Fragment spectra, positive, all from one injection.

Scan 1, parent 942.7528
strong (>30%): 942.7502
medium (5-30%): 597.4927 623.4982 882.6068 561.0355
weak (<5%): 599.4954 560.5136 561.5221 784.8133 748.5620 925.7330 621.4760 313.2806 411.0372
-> Ion formula C61H100NO6+; adduct and structure open. RT 10.0 min.

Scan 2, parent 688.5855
strong (>30%): 369.3498 [C27H45+] 688.5820 [C43H78NO5+ precursor]
medium (5-30%): 367.3416 385.3432 287.2720 [C21H35+] 149.1344
weak (<5%): 628.6445 367.3224 215.1862 203.1809 401.3369 95.0874 209.0435 327.3059
-> Tentative composition C43H78NO5+. (p = 0.76). RT 10.0 min.

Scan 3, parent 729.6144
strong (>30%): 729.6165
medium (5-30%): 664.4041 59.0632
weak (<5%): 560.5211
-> Tentative composition C45H81N2O5+. Another ion of the same compound would help confirm this. RT 10.0 min.

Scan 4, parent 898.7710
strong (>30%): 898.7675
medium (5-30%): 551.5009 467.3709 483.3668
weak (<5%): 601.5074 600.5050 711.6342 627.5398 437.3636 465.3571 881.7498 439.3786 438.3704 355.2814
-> Tentative composition C57H102NO6+. RT 10.1 min.

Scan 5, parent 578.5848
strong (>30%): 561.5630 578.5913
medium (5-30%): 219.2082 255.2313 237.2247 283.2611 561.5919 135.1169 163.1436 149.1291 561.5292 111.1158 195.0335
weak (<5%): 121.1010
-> Formula candidates: C38H76NO2+ (48% of fragment height). Under C38H76NO2+: peaks explained: 561.5630 C38H73O2+, 283.2611 C18H35O2+, 255.2313 C16H31O2+, 135.1169 C10H15+, 121.1010 C9H13+, 111.1158 C8H15+. RT 10.1 min.

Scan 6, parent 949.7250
strong (>30%): 949.7275 [C61H98NaO6+ precursor]
medium (5-30%): 889.6213 755.7410 787.6733 560.5305 604.5230 [C42H68O2+•] 932.7665 603.5259 561.0254 601.5142 [C37H70NaO4+] 932.8346 914.7928 867.6963 889.4561
-> Ion formula C61H98NaO6+; adduct and structure open. Likely class: Glycerolipids. Another ion of the same compound would help confirm this. (p = 0.98). RT 10.2 min.

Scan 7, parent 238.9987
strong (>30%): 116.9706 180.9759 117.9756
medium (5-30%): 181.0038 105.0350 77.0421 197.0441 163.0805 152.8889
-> Probably not a sample metabolite as such: calcium adduct ion, CaC4H11N2O5S+. (p = 0.59). RT 10.2 min.

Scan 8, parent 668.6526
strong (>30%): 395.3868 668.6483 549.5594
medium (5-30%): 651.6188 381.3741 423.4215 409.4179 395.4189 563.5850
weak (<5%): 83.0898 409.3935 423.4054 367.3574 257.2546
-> Formula candidates: C42H86NO4+ (71% of fragment height). Under C42H86NO4+: fragments: 549.5594 C37H73O2+, 423.4215 C28H55O2+, 395.3868 C26H51O2+, 381.3741 C25H49O2+. RT 10.2 min.

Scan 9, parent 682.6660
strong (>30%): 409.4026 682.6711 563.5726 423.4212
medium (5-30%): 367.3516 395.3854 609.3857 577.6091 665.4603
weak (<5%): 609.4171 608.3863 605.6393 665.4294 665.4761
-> Formula candidates: C43H88NO4+ (55% of fragment height). RT 10.3 min.

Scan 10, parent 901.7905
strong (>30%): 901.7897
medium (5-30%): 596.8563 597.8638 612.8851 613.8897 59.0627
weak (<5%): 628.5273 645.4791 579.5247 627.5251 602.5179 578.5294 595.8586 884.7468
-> Tentative composition C56H105N2O6+. Another ion of the same compound would help confirm this. RT 10.4 min.

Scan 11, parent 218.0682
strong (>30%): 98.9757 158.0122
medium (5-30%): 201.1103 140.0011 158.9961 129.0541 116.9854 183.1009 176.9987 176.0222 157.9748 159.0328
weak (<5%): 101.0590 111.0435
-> Probably not a sample metabolite as such: calcium adduct ion, CaC5H17NO4Na+. (p = 0.55). RT 15.2 min.

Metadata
Source: Mus musculus
Genotype: db/m control
Material: Retina
Health: control
Method: positive ion mode
Project: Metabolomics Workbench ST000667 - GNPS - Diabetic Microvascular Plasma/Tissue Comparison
